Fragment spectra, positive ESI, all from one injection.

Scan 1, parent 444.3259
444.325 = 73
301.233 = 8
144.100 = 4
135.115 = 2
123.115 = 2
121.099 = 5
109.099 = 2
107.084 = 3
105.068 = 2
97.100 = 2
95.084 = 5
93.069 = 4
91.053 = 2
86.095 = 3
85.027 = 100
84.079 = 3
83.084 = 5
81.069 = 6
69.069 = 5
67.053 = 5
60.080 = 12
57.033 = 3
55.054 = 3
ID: Small ions: 67.053 C5H7+, 60.080 C3H10N+. It comes off at 5.8 min.

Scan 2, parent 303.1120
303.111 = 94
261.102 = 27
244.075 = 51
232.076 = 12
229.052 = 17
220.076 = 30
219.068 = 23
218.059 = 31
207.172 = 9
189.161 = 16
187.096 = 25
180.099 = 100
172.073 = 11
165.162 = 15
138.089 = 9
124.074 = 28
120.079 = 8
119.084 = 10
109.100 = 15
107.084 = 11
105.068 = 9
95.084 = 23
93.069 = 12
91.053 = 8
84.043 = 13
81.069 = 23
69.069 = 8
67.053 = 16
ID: Neutral losses: C2H2O to 261.102. Small ions: 67.053 C5H7+. It comes off at 5.9 min.

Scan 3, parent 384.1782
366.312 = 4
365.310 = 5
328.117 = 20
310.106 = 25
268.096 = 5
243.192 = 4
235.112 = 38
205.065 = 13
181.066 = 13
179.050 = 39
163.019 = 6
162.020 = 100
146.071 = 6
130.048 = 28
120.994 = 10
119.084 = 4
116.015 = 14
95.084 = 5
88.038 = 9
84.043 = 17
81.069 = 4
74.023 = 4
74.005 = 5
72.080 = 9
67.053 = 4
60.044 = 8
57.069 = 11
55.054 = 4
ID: Neutral losses: C4H8 to 328.117. Small ions: 146.071 C8H8N3+, 60.044 C2H6NO+, 57.069 C4H9+. It comes off at 5.9 min.

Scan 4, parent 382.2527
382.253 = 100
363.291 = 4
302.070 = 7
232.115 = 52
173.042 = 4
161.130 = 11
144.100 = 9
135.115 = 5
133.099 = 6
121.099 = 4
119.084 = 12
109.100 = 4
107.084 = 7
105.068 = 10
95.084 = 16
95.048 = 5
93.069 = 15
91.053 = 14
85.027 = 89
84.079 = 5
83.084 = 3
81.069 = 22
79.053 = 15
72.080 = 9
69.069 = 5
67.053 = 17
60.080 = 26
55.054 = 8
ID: Small ions: 67.053 C5H7+, 60.080 C3H10N+, 55.054 C4H7+. It comes off at 5.6 min.

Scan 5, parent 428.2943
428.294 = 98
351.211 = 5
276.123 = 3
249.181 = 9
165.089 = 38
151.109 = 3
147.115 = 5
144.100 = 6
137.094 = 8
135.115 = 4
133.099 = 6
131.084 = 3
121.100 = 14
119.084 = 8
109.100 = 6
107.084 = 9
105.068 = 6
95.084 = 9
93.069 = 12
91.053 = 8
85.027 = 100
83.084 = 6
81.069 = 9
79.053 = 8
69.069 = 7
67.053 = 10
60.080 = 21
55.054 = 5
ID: Small ions: 67.053 C5H7+, 60.080 C3H10N+, 55.054 C4H7+. It comes off at 5.5 min.

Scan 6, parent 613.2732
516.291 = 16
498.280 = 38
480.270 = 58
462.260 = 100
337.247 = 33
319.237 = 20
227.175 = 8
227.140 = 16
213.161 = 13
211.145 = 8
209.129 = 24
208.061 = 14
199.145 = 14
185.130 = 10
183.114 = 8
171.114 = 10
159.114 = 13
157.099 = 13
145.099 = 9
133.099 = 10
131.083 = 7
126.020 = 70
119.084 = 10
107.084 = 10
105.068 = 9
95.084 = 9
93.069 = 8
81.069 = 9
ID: Best ion formula, uncertain: C26H47N2O10S2+. What was isolated is the M+2 isotope of that ion. It comes off at 5.5 min.

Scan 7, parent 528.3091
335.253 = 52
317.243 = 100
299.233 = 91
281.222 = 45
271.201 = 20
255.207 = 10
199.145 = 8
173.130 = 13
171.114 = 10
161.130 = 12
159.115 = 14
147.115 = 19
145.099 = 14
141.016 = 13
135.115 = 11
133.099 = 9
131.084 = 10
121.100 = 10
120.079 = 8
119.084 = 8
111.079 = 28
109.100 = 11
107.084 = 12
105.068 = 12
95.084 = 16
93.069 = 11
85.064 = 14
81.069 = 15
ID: Unknown. It comes off at 5.4 min.

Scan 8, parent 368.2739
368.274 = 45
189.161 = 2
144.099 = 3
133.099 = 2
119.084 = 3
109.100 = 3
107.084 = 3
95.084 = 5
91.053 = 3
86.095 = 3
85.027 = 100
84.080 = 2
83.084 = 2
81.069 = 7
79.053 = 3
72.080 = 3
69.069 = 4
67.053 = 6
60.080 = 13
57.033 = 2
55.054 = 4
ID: Small ions: 67.053 C5H7+, 60.080 C3H10N+. It comes off at 6.0 min.

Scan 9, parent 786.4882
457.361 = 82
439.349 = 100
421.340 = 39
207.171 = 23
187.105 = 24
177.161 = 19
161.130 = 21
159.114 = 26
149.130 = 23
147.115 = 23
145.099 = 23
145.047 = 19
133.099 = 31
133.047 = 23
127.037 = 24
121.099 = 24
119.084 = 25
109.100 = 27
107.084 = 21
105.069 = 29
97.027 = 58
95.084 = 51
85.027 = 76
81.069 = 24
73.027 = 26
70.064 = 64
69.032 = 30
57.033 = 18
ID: Small ions: 57.033 C3H5O+. It comes off at 5.6 min.

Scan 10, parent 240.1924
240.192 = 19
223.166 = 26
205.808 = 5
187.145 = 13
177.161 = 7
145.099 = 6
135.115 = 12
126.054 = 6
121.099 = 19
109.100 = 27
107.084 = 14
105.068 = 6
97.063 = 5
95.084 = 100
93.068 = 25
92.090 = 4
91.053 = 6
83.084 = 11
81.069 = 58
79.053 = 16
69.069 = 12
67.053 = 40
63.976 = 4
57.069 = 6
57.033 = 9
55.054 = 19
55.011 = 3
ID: Neutral losses: NH3 to 223.166. Small ions: 57.069 C4H9+. It comes off at 5.9 min.

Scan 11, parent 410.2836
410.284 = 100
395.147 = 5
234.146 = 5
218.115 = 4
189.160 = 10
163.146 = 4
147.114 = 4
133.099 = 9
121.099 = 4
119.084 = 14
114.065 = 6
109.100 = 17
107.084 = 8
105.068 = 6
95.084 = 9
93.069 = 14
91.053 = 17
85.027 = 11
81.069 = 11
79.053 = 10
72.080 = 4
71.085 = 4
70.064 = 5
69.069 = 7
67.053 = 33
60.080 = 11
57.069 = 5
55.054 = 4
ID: Small ions: 71.085 C5H11+, 69.069 C5H9+, 67.053 C5H7+, 60.080 C3H10N+, 57.069 C4H9+, 55.054 C4H7+. It comes off at 6.0 min.

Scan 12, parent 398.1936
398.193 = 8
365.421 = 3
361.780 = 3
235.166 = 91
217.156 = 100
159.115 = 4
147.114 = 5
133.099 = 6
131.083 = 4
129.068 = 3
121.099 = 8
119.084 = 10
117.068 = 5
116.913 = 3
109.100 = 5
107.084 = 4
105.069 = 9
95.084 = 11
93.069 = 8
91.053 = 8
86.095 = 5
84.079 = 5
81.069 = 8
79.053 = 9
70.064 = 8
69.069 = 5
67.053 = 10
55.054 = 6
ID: Small ions: 70.064 C4H8N+, 69.069 C5H9+, 67.053 C5H7+, 55.054 C4H7+. It comes off at 5.9 min.

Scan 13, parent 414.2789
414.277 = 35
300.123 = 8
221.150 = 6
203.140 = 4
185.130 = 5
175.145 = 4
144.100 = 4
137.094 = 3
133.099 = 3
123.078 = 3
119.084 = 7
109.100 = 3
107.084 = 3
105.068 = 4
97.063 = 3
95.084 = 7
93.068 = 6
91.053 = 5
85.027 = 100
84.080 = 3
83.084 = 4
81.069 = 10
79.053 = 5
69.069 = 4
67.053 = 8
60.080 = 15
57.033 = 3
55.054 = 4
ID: Small ions: 67.053 C5H7+, 60.080 C3H10N+. It comes off at 5.6 min.

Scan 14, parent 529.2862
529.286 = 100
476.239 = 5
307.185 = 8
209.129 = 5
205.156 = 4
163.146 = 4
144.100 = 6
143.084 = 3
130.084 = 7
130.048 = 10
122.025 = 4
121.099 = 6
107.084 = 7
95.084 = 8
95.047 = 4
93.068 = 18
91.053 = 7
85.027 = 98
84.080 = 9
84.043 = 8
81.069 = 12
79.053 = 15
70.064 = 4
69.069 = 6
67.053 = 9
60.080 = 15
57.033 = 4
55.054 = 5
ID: Small ions: 67.053 C5H7+, 60.080 C3H10N+. It comes off at 5.5 min.

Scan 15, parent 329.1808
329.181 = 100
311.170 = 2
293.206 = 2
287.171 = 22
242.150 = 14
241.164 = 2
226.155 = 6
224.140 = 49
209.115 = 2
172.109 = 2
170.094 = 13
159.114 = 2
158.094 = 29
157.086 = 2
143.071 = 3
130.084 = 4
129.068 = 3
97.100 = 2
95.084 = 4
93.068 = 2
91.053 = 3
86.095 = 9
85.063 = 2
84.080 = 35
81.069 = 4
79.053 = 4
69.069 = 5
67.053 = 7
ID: Neutral losses: C2H2O to 287.171. Small ions: 143.071 C7H11O3+, 67.053 C5H7+. It comes off at 6.0 min.

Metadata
Organism: Mus musculus
MS platform: Q Exactive
Sample: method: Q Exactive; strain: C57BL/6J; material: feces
Project: Hyperglycemic Gut Antibiotic Resilience
